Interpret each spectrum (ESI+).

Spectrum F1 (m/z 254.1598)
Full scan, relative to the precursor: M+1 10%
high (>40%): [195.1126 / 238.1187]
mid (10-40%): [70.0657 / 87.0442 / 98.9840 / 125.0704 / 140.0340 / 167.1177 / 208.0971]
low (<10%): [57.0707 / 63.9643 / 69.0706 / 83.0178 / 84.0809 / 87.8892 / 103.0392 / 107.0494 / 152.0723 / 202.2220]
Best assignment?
Ion formula probably C10H24NO6+. This spectrum alone may not be enough to confirm it. Some main peaks are unassigned, so the spectrum may be mixed. Retention time: 166 s. Energy setting: 30.

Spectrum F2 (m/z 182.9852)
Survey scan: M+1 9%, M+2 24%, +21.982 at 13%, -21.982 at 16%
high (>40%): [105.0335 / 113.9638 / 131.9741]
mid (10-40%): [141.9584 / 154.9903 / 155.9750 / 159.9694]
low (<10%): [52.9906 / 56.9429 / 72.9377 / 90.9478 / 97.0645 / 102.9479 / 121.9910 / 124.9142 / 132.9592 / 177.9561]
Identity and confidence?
Reads as inorganic or metal-containing ion. Estimated probability 0.80. Retention time: 167 s. Energy setting: 30.

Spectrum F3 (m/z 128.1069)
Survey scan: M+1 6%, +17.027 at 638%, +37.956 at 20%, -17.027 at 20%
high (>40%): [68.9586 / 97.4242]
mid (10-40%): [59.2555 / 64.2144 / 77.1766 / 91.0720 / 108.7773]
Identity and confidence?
Composition C7H14NO+; not identified further. May be an in-source fragment. Some main peaks are unassigned, so the spectrum may be mixed. Retention time: 167 s. Energy setting: 30.

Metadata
Mass spectrometer: Thermo Scientific Q Exactive Plus
